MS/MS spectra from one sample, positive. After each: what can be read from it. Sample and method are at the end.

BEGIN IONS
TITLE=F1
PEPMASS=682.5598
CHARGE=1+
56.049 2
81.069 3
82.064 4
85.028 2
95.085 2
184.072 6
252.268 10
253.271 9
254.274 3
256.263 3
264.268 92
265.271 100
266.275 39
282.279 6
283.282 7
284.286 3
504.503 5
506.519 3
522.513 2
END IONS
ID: Tentative composition C40H76NO7+. Much of the strong signal is not assigned to this ion. Retention time: 16.7 min.

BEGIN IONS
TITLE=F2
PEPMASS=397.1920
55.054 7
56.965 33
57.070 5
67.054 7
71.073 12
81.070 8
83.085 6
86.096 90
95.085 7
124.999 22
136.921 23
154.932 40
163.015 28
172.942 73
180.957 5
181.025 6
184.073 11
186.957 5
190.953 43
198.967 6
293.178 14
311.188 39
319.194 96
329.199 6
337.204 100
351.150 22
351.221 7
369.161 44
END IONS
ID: By mass alone: 95.085 C7H11+, 86.096 C5H12N+, 83.085 C6H11+, 81.070 C6H9+, 67.054 C5H7+, 55.054 C4H7+. Retention time: 16.8 min.

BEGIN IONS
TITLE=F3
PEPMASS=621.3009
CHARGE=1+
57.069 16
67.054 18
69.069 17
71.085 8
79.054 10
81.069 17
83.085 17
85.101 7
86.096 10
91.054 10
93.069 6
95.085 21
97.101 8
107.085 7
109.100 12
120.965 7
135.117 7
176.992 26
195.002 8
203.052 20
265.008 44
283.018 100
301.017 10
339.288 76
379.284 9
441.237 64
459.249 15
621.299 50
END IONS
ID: Losses from the precursor: C6H12O6 to 441.237. By mass alone: 109.100 C8H13+, 107.085 C8H11+, 97.101 C7H13+, 95.085 C7H11+, 93.069 C7H9+, 91.054 C7H7+, 86.096 C5H12N+, 85.101 C6H13+, 83.085 C6H11+, 81.069 C6H9+, 79.054 C6H7+, 71.085 C5H11+, 69.069 C5H9+, 67.054 C5H7+, 57.069 C4H9+. Retention time: 16.8 min.

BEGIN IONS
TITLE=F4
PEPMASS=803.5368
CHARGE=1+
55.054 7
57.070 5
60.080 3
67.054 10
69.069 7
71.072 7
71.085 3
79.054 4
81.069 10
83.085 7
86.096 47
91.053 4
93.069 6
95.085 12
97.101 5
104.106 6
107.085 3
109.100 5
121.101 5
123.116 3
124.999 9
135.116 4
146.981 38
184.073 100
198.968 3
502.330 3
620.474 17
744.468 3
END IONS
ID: Tentative composition C44H78NNaO8P+. The selected precursor is its M+1 isotope peak. Confidence 0.63. Retention time: 16.9 min.

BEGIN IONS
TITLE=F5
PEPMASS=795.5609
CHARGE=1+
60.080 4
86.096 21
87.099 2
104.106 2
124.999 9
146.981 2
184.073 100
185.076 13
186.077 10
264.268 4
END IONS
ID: Tentative composition C42H81N2NaO8P+. This ion alone may not settle the call. Confidence 0.82. Retention time: 16.9 min.
Peak assignments: 86.096: C5H12N+; 60.080: C3H10N+

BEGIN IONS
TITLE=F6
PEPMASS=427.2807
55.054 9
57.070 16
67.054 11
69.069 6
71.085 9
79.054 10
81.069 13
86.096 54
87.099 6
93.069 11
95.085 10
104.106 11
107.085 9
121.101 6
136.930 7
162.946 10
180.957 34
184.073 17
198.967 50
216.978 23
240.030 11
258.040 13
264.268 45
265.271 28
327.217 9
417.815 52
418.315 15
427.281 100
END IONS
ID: By mass alone: 121.101 C9H13+, 107.085 C8H11+, 104.106 C5H14NO+, 95.085 C7H11+, 93.069 C7H9+, 86.096 C5H12N+, 81.069 C6H9+, 79.054 C6H7+, 71.085 C5H11+, 69.069 C5H9+, 67.054 C5H7+, 57.070 C4H9+, 55.054 C4H7+. Possible markers: 104.106 (choline). Retention time: 16.9 min.

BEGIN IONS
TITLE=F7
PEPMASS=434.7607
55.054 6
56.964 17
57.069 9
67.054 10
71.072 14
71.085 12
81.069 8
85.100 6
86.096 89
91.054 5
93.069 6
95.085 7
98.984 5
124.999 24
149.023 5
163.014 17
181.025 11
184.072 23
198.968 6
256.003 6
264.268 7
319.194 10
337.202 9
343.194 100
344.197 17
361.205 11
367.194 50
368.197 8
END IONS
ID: By mass alone: 95.085 C7H11+, 93.069 C7H9+, 86.096 C5H12N+, 85.100 C6H13+, 81.069 C6H9+, 71.085 C5H11+, 67.054 C5H7+, 57.069 C4H9+, 55.054 C4H7+. Retention time: 16.9 min.

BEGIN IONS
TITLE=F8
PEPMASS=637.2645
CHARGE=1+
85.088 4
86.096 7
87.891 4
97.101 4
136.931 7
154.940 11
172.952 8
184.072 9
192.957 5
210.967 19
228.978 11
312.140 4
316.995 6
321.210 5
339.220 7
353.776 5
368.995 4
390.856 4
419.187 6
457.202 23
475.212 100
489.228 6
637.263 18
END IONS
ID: Losses from the precursor: C6H10O5 to 475.212. By mass alone: 86.096 C5H12N+. Retention time: 16.9 min.

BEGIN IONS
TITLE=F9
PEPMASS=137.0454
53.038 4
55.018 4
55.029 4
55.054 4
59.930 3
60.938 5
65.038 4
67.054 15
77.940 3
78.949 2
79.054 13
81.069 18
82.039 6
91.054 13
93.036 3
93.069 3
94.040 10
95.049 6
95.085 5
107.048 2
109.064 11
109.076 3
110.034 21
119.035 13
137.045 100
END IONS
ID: [M+H]+ of C5H4N4O; probably Hypoxanthine, Oc1ncnc2nc[nH]c12 or a near isomer. Retention time: 17.1 min.

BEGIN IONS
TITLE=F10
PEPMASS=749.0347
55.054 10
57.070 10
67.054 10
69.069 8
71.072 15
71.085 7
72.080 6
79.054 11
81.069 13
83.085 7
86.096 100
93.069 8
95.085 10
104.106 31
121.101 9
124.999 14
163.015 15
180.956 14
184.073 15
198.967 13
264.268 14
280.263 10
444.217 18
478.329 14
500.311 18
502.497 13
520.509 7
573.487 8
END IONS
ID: By mass alone: 121.101 C9H13+, 104.106 C5H14NO+, 95.085 C7H11+, 93.069 C7H9+, 86.096 C5H12N+, 83.085 C6H11+, 81.069 C6H9+, 79.054 C6H7+, 72.080 C4H10N+, 71.085 C5H11+, 69.069 C5H9+, 67.054 C5H7+, 57.070 C4H9+, 55.054 C4H7+. Possible markers: 104.106 (choline). Retention time: 17.1 min.

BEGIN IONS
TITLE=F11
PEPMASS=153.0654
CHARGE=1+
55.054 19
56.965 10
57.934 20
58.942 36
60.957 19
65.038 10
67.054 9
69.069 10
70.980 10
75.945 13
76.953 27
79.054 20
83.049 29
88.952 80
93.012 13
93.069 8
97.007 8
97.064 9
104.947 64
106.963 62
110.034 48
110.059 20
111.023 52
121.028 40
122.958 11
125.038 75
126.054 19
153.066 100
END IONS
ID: Tentative composition C7H9N2O2+. Much of the strong signal is not assigned to this ion. Retention time: 17.1 min.

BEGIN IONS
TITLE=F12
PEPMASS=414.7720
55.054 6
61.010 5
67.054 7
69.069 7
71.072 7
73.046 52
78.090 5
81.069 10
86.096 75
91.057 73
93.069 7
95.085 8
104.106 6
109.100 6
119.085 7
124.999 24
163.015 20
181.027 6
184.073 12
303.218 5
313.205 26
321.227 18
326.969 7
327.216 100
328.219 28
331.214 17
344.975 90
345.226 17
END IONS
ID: By mass alone: 119.085 C9H11+, 109.100 C8H13+, 104.106 C5H14NO+, 95.085 C7H11+, 93.069 C7H9+, 86.096 C5H12N+, 81.069 C6H9+, 69.069 C5H9+, 67.054 C5H7+, 55.054 C4H7+. Retention time: 17.2 min.

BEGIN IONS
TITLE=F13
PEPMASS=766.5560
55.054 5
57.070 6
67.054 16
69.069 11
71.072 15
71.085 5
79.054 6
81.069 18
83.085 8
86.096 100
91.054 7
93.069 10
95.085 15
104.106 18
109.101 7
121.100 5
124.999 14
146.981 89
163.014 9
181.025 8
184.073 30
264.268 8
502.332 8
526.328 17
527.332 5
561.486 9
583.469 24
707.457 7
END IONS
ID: Probably PC 32:0;O2, C40H80NO10P, as [M+H]+. Confidence 0.74. Retention time: 17.2 min.
Peak assignments: 583.469: C38H63O4+ loss of C2H18NO6P; 264.268: C18H34N+; 184.073: C5H15NO4P+; 181.025: C5H10O5P+; 163.014: C5H8O4P+; 124.999: C2H6O4P+; 121.100: C9H13+; 109.101: C8H13+; 104.106: C5H14NO+; 95.085: C7H11+; 93.069: C7H9+; 91.054: C7H7+; 86.096: C5H12N+; 83.085: C6H11+; 81.069: C6H9+; 79.054: C6H7+; 71.085: C5H11+; 69.069: C5H9+; 67.054: C5H7+; 57.070: C4H9+; 55.054: C4H7+

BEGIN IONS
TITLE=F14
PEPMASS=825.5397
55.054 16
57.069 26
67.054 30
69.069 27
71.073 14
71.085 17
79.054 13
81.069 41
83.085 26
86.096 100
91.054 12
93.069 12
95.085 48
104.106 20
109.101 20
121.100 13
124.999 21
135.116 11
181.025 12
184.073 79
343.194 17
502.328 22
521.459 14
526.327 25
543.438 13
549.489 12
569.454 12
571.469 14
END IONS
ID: By mass alone: 135.116 C10H15+, 121.100 C9H13+, 109.101 C8H13+, 104.106 C5H14NO+, 95.085 C7H11+, 93.069 C7H9+, 91.054 C7H7+, 86.096 C5H12N+, 83.085 C6H11+, 81.069 C6H9+, 79.054 C6H7+, 71.085 C5H11+, 69.069 C5H9+, 67.054 C5H7+, 57.069 C4H9+, 55.054 C4H7+. Possible markers: 104.106 (choline). Retention time: 17.2 min.

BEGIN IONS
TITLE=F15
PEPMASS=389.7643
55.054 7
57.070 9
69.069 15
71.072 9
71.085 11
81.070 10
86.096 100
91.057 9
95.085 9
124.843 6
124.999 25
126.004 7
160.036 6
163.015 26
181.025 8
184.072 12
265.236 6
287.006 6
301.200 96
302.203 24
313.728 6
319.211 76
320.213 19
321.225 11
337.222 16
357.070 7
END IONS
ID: By mass alone: 95.085 C7H11+, 86.096 C5H12N+, 81.070 C6H9+, 71.085 C5H11+, 69.069 C5H9+, 57.070 C4H9+, 55.054 C4H7+. Retention time: 17.2 min.

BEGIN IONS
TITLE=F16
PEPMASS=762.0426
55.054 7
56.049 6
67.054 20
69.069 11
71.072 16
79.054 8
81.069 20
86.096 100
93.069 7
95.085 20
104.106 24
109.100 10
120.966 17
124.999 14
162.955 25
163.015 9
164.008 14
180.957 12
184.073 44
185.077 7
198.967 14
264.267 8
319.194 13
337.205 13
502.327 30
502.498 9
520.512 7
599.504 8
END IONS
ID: By mass alone: 109.100 C8H13+, 104.106 C5H14NO+, 95.085 C7H11+, 93.069 C7H9+, 86.096 C5H12N+, 81.069 C6H9+, 79.054 C6H7+, 69.069 C5H9+, 67.054 C5H7+, 56.049 C3H6N+, 55.054 C4H7+. Possible markers: 104.106 (choline). Retention time: 17.3 min.

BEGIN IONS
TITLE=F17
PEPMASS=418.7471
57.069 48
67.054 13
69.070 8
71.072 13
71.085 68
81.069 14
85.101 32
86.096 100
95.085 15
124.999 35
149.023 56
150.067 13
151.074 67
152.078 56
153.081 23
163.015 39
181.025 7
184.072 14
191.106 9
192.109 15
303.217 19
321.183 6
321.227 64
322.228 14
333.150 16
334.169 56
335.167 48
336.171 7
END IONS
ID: By mass alone: 95.085 C7H11+, 86.096 C5H12N+, 85.101 C6H13+, 81.069 C6H9+, 71.085 C5H11+, 69.070 C5H9+, 67.054 C5H7+, 57.069 C4H9+. Retention time: 17.3 min.

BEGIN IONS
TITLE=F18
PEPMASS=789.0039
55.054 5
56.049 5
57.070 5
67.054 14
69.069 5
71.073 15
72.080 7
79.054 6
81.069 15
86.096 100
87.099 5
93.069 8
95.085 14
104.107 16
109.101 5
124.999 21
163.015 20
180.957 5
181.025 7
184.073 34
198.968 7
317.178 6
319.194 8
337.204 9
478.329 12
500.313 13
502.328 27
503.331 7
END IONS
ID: By mass alone: 109.101 C8H13+, 104.107 C5H14NO+, 95.085 C7H11+, 93.069 C7H9+, 86.096 C5H12N+, 81.069 C6H9+, 79.054 C6H7+, 72.080 C4H10N+, 67.054 C5H7+, 57.070 C4H9+, 56.049 C3H6N+. Possible markers: 104.107 (choline). Retention time: 17.3 min.

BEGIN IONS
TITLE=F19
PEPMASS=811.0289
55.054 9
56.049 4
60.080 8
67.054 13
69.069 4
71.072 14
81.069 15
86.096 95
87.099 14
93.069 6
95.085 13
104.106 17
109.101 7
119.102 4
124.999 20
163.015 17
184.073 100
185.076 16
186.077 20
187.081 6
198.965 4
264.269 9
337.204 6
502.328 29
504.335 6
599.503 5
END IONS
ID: By mass alone: 109.101 C8H13+, 104.106 C5H14NO+, 95.085 C7H11+, 93.069 C7H9+, 86.096 C5H12N+, 81.069 C6H9+, 67.054 C5H7+, 60.080 C3H10N+, 55.054 C4H7+. Possible markers: 104.106 (choline). Retention time: 17.3 min.

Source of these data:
Source: Homo sapiens
MS platform: Orbitrap Fusion Lumos
Study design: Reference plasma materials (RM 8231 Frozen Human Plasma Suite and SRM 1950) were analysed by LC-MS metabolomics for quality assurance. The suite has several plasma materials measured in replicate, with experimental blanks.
Run details: material: plasma (NIST SRM 1950); method: C18 HSS T3, positive mode; extract: cold ethanol protein precipitation
Project: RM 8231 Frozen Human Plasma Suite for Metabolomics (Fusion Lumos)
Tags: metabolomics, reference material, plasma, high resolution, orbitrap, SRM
